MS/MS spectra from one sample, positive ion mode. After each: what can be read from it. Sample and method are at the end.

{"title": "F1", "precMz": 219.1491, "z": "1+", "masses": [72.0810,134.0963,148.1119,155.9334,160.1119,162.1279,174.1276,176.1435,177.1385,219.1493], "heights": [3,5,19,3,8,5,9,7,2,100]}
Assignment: Losses from the precursor: HNCO to 176.1435, CH3NO to 174.1276. Ion C13H19N2O+, likely [M+H]+ of C13H18N2O; structure open. (p = 0.84). Observed at 2.8 min.

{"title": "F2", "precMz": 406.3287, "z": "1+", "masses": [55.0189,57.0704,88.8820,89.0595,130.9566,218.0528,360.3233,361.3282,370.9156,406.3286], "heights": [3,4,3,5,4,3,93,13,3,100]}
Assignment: Losses from the precursor: CH2O2 to 360.3233. Tentative composition C23H45NNaO3+. This scan alone may not settle the call. (p = 0.81). Observed at 2.9 min.

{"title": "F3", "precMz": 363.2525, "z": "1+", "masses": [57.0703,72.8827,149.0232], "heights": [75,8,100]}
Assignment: Tentatively Diheptyl phthalate, CCCCCCCOC(=O)c1ccccc1C(=O)OCCCCCCC or a related isomer (C22H34O4, [M+H]+). Likely class: Benzene and substituted derivatives. (p = 0.62). Observed at 2.9 min.
Chance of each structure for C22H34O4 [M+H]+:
- Diheptyl phthalate, CCCCCCCOC(=O)c1ccccc1C(=O)OCCCCCCC: 0.36
- Diisoheptyl phthalate, CC(C)CCCCOC(=O)c1ccccc1C(=O)OCCCCC(C)C: 0.15
- something else: 0.49

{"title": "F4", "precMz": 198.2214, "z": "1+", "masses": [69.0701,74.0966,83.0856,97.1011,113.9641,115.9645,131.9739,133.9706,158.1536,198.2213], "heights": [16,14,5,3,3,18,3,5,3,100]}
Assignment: Ion C13H28N+, likely [M+H]+ of C13H27N; structure open. (p = 0.76). Observed at 2.9 min.

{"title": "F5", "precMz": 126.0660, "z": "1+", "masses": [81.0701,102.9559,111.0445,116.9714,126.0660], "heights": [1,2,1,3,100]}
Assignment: Tentative composition C5H8N3O+. Observed at 2.9 min.

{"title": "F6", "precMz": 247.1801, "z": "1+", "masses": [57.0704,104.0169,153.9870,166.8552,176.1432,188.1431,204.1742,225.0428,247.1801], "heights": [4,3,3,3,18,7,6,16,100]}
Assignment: Losses from the precursor: HNCO to 204.1742. Tentative composition C15H23N2O+. (p = 0.77). Observed at 2.9 min.
Chance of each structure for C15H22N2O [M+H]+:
- 2-amino-1-(3-benzyl-2-methylpyrrolidin-1-yl)propan-1-one, CC(N)C(=O)N1CCC(Cc2ccccc2)C1C: 0.14
- N-[[2-(4-methylpiperidin-1-yl)phenyl]methyl]acetamide, CC(=O)NCc1ccccc1N1CCC(C)CC1: 0.03
- 3-(4-benzylpiperidin-1-yl)propanamide, NC(=O)CCN1CCC(Cc2ccccc2)CC1: 0.03
- something else: 0.80

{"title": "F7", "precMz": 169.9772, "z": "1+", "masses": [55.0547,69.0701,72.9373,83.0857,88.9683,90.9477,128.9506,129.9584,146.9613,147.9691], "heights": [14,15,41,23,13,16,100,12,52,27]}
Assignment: Reads as inorganic or metal-containing ion. (p = 0.80). Observed at 3.0 min.

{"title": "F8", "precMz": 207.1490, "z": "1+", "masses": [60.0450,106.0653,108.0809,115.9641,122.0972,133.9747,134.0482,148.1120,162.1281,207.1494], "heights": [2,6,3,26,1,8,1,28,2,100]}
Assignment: Tentative composition C12H19N2O+. (p = 0.57). Observed at 3.0 min.

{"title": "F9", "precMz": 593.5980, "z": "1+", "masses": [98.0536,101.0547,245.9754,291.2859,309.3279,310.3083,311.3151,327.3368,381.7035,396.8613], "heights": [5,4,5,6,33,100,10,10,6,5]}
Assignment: Tentative composition C38H77N2O2+. This spectrum alone may not be enough to confirm it. Observed at 3.0 min.

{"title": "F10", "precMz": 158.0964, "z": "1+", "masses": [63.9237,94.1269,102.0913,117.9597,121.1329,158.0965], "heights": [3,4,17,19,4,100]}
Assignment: Reads as inorganic or metal-containing ion. This scan alone may not settle the call. (p = 0.78). Observed at 3.0 min.

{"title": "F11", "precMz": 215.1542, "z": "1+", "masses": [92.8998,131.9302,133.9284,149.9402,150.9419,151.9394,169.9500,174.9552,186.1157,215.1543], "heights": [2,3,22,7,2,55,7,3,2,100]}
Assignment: Reads as inorganic or metal-containing ion. (p = 0.80). Observed at 3.0 min.

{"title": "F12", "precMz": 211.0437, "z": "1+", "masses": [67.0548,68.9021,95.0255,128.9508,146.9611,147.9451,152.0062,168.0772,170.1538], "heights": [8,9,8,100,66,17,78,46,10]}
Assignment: Reads as inorganic or metal-containing ion. (p = 0.80). Observed at 3.0 min.

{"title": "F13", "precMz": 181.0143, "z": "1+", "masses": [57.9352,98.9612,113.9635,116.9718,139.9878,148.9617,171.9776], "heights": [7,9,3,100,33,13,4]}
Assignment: Reads as inorganic or metal-containing ion. (p = 0.80). Observed at 3.1 min.

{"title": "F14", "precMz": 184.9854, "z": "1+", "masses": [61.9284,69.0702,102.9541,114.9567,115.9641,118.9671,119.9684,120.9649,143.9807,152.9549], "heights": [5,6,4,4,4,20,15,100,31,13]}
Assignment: Reads as inorganic or metal-containing ion. (p = 0.80). Observed at 3.1 min.

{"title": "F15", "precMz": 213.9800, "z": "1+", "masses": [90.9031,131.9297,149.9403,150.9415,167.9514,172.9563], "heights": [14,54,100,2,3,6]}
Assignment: Reads as inorganic or metal-containing ion. (p = 0.80). Observed at 3.1 min.

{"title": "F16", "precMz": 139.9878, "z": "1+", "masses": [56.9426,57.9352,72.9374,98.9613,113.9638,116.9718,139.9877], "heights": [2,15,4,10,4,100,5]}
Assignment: Reads as inorganic or metal-containing ion. (p = 0.80). Observed at 3.1 min.

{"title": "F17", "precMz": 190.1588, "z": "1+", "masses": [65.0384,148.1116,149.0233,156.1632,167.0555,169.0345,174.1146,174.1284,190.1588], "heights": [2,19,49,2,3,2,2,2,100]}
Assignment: Losses from the precursor: C3H6 to 148.1116. Ion formula C13H20N+; adduct and structure open. This scan alone may not settle the call. Observed at 3.1 min.

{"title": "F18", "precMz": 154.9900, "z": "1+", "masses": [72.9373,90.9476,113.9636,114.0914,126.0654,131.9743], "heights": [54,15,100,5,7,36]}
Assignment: Reads as inorganic or metal-containing ion. (p = 0.80). Observed at 3.2 min.

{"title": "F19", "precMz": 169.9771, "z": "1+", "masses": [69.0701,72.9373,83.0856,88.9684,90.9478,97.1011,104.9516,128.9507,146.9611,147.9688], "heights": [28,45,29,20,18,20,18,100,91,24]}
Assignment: Reads as inorganic or metal-containing ion. (p = 0.80). Observed at 3.3 min.

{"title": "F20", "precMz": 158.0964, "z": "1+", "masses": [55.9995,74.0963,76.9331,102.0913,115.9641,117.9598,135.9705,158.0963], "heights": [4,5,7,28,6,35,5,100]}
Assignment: Unknown. Observed at 3.4 min.

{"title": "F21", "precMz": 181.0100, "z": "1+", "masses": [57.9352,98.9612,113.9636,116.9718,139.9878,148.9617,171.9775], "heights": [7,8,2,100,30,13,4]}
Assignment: Reads as inorganic or metal-containing ion. (p = 0.80). Observed at 3.5 min.

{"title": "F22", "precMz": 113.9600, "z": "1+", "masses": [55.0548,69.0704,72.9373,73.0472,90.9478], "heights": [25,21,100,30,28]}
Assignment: Reads as inorganic or metal-containing ion. This scan alone may not settle the call. (p = 0.78). Observed at 3.5 min.

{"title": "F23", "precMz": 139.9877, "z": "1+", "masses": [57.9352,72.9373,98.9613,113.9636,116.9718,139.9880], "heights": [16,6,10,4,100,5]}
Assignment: Reads as inorganic or metal-containing ion. (p = 0.80). Observed at 3.5 min.

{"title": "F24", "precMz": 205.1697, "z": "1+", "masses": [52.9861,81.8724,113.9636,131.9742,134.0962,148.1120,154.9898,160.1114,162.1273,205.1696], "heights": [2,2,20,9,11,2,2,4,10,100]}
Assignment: Losses from the precursor: C2H7N to 160.1114. Tentative composition C13H21N2+. This spectrum alone may not be enough to confirm it. Observed at 3.5 min.

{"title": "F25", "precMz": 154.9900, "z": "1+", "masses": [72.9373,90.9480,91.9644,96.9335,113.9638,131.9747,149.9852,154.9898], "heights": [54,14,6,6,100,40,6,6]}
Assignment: Reads as inorganic or metal-containing ion. (p = 0.80). Observed at 3.6 min.

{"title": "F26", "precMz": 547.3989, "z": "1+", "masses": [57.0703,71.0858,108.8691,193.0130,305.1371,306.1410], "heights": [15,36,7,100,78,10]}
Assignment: Ion C33H55O6+, likely [M+H]+ of C33H54O6; structure open. Likely class: Benzene and substituted derivatives. (p = 1.00). Observed at 3.7 min.
Chance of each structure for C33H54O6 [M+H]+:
- Tris(2-ethylhexyl)trimellitate, CCCCC(CC)COC(=O)c1ccc(C(=O)OCC(CC)CCCC)c(C(=O)OCC(CC)CCCC)c1: 0.30
- tris(6-methylheptyl) benzene-1,2,4-tricarboxylate, CC(C)CCCCCOC(=O)c1ccc(C(=O)OCCCCCC(C)C)c(C(=O)OCCCCCC(C)C)c1: 0.12
- trioctyl benzene-1,2,4-tricarboxylate, CCCCCCCCOC(=O)c1ccc(C(=O)OCCCCCCCC)c(C(=O)OCCCCCCCC)c1: 0.11
- tris(2-ethylhexyl) benzene-1,2,3-tricarboxylate, CCCCC(CC)COC(=O)c1cccc(C(=O)OCC(CC)CCCC)c1C(=O)OCC(CC)CCCC: 0.04
- tris(6-methylheptyl) benzene-1,2,3-tricarboxylate, CC(C)CCCCCOC(=O)c1cccc(C(=O)OCCCCCC(C)C)c1C(=O)OCCCCCC(C)C: 0.04
- something else: 0.39

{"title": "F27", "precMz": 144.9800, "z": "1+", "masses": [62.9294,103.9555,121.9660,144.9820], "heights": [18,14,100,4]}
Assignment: Reads as inorganic or metal-containing ion. This scan alone may not settle the call. (p = 0.77). Observed at 3.7 min.

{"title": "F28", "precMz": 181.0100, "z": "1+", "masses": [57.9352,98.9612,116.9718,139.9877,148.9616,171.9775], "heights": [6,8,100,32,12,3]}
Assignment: Reads as inorganic or metal-containing ion. (p = 0.80). Observed at 3.8 min.

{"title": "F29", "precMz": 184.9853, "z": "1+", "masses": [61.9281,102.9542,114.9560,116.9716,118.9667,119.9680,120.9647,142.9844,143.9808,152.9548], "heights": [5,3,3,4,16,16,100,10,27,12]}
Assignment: Reads as inorganic or metal-containing ion. (p = 0.80). Observed at 3.8 min.

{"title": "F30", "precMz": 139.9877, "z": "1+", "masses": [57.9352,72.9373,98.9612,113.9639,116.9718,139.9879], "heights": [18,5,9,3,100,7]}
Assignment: Reads as inorganic or metal-containing ion. (p = 0.80). Observed at 3.8 min.

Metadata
MS platform: Q Exactive
Run type: blank
Method: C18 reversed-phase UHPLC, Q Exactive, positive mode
Title: SEED - Rat Cecum
Keywords: SEED, CMI, rat, cecum
